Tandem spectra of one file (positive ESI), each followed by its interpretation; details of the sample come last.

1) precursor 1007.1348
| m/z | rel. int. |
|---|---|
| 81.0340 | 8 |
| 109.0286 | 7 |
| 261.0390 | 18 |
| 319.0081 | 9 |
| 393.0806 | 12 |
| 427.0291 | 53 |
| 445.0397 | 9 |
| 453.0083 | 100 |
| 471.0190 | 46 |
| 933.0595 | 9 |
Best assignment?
Low-mass fragments fit 109.0286 C6H5O2+, 81.0340 C5H5O+. No formula scored well. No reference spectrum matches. tR 304 s.

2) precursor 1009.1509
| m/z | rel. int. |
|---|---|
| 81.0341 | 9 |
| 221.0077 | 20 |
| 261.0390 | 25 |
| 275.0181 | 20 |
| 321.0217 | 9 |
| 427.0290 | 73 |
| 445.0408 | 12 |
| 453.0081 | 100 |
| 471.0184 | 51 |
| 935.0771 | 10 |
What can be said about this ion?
Best ion formula, uncertain: C45H37O27+. This ion alone may not settle the call. tR 302 s.
Assigned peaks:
- 81.0341 = C5H5O+
- 261.0390 = C13H9O6+
- 275.0181 = C13H7O7+
- 427.0290 = C20H11O11+
- 445.0408 = C20H13O12+
- 471.0184 = C21H11O13+
- 935.0771 = C41H27O26+

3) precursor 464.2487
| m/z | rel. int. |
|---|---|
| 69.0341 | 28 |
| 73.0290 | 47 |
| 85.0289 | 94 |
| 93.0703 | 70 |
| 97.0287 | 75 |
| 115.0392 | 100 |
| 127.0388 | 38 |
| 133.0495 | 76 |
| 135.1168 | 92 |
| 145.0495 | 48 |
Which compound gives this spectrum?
[M+NH4]+ of C21H34O10; a weak lead is CC1(C)C2C=C(COC3OC(COC4OCC(O)(CO)C4O)C(O)C(O)C3O)CC1C2 or something close to it. Class: Prenol lipids. tR 304 s.
Assigned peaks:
- 69.0341 = C4H5O+
- 73.0290 = C3H5O2+
- 85.0289 = C4H5O2+
- 93.0703 = C7H9+
- 97.0287 = C5H5O2+
- 115.0392 = C5H7O3+
- 133.0495 = C5H9O4+
- 135.1168 = C10H15+
- 145.0495 = C6H9O4+
Structure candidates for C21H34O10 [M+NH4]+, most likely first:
- CC1(C)C2CC=C(COC3OC(COC4OCC(O)(CO)C4O)C(O)C(O)C3O)C1C2 0.07
- CC1(C)C2CC=C(COC3OC(COC4OC(CO)C(O)C4O)C(O)C(O)C3O)C1C2 0.06
- CC1(C)C2C=C(COC3OC(COC4OCC(O)(CO)C4O)C(O)C(O)C3O)CC1C2 0.06
- CC1(C)C2CC=C(COC3OC(COC4OCC(O)C(O)C4O)C(O)C(O)C3O)C1C2 0.05
- other 0.76

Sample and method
Sample origin: Boswellia sacra
MS platform: Orbitrap Fusion
Setting: botanical garden, adult live plants
Material: flower
Dataset: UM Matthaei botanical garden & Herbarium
